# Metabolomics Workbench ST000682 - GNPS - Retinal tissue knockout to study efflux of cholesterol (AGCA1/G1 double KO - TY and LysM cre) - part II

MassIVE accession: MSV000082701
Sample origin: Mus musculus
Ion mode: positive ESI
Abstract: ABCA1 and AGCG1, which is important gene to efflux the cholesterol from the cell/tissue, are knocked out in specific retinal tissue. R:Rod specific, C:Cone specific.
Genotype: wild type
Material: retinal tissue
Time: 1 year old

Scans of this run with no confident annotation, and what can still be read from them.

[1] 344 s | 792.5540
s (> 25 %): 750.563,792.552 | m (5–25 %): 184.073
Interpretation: Ion formula probably C45H79NO8P+. This scan alone may not settle the call.

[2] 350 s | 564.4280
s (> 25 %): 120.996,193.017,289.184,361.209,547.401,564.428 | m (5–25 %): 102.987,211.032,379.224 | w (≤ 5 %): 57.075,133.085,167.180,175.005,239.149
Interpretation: Tentatively Propanoic acid, 3,3'-sulfonylbis-, didodecyl ester, CCCCCCCCCCCCOC(=O)CCS(=O)(=O)CCC(=O)OCCCCCCCCCCCC or a related isomer (C30H58O6S, [M+NH4]+). Estimated probability 0.58.
Chance of each structure for C30H58O6S [M+NH4]+: Propanoic acid, 3,3'-sulfonylbis-, didodecyl ester, CCCCCCCCCCCCOC(=O)CCS(=O)(=O)CCC(=O)OCCCCCCCCCCCC (58%); something else (42%)
Fragment ions: 120.996: C3H5O3S+; 193.017: C6H9O5S+; 289.184: C15H29O3S+; 547.401: C30H59O6S+ (NH3 lost); 564.428: precursor

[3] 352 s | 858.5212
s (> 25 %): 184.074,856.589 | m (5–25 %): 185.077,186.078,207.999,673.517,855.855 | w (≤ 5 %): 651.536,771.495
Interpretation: Ion formula probably C46H78NNaO10P+. Another ion of the same compound would help confirm this. Estimated probability 0.65.
Fragment ions: 207.999: C3H8NNaO6P+

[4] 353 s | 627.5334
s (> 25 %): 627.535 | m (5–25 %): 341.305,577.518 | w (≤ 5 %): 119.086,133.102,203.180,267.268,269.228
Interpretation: Ion C41H71O4+, likely [M+H-H2O]+ of C41H72O5; structure open. Estimated probability 0.79.
Fragment ions: 203.180: C15H23+; 341.305: C21H41O3+; 577.518: C37H69O4+ (C4H2 lost); 627.535: precursor

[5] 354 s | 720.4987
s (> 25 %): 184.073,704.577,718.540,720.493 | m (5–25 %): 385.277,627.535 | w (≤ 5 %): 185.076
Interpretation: Ion formula probably C41H71NO7P+. Much of the strong signal is not assigned to this ion.

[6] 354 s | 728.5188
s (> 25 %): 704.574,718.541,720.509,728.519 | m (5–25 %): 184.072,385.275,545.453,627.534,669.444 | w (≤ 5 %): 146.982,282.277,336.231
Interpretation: Composition C40H75NO8P+; not identified further. This scan alone may not settle the call. Much of the strong signal is not assigned to this ion.

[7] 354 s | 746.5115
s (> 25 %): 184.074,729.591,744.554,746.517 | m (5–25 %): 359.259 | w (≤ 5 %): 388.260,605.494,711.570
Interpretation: Ion formula probably C43H73NO7P+. Much of the strong signal is not assigned to this ion.

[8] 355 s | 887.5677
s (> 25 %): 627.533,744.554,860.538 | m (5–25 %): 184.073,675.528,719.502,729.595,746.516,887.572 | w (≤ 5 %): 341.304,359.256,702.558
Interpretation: Ion formula probably C47H84O13P+. Another ion of the same compound would help confirm this. Estimated probability 0.54.
Fragment ions: 627.533: C41H71O4+; 719.502: C42H72O7P+ (C5H12O6 lost); 860.538: C45H81O13P+•; 887.572: precursor

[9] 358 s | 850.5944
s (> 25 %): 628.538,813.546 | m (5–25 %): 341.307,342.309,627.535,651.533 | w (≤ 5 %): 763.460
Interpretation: Ion formula probably C48H85NO9P+. Estimated probability 0.72.
Fragment ions: 341.307: C21H41O3+; 627.535: C41H71O4+

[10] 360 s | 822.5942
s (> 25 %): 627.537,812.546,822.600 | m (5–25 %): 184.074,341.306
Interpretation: Ion formula probably C47H85NO8P+. This scan alone may not settle the call. Estimated probability 0.75.
Fragment ions: 184.074: C5H15NO4P+; 341.306: C21H41O3+; 627.537: C41H71O4+ (C6H14NO4P lost); 822.600: precursor

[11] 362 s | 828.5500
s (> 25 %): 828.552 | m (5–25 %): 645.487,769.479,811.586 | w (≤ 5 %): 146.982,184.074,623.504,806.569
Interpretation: Ion C46H80NNaO8P+, likely [M+Na]+ of C46H80NO8P; structure open. Estimated probability 0.89.
Fragment ions: 146.982: C2H5NaO4P+; 769.479: C43H71NaO8P+ (C3H9N lost); 828.552: precursor

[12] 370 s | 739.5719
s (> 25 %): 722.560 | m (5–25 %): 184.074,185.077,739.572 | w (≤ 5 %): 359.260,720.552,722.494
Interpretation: Ion formula probably C40H81N2NaO6P+. Much of the strong signal is not assigned to this ion.

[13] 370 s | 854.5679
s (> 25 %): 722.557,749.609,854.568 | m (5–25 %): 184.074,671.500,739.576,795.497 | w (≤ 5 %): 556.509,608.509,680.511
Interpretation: Ion C50H81NO8P+, likely [M+H-H2O]+ of C50H82NO9P; structure open. Estimated probability 0.72.
Fragment ions: 184.074: C5H15NO4P+; 739.576: C47H80O4P+ (C3HNO4 lost); 749.609: C49H81O5+ (CNO3P lost); 795.497: C47H72O8P+ (C3H9N lost); 854.568: precursor

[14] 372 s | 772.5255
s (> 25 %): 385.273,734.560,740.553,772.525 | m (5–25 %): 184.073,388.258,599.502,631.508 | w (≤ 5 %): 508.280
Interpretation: Ion formula probably C45H75NO7P+.

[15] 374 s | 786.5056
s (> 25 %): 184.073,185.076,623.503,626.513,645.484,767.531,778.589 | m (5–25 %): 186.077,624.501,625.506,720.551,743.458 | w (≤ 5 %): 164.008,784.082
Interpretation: Ion formula probably C43H74NNaO8P+.

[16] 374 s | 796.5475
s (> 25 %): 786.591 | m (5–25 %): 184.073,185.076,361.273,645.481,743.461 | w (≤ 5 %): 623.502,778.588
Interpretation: Ion formula probably C44H79NO9P+. Much of the strong signal is not assigned to this ion.

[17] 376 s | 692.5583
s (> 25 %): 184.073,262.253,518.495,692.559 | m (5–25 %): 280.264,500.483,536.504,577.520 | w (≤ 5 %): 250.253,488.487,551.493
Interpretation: Likely inorganic or metal-containing ion. This scan alone may not settle the call. Estimated probability 0.55.

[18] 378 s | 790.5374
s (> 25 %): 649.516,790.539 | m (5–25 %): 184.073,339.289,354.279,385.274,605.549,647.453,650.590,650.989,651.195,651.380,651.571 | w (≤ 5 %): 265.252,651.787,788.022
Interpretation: Ion formula probably C45H77NO8P+.

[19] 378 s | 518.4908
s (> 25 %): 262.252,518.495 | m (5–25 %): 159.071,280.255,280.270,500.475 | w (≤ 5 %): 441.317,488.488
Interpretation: Ion C34H64NO2+, likely [M+H-H2O]+ of C34H65NO3; structure open. This scan alone may not settle the call. Estimated probability 0.81.
Fragment ions: 262.252: C18H32N+; 518.495: precursor
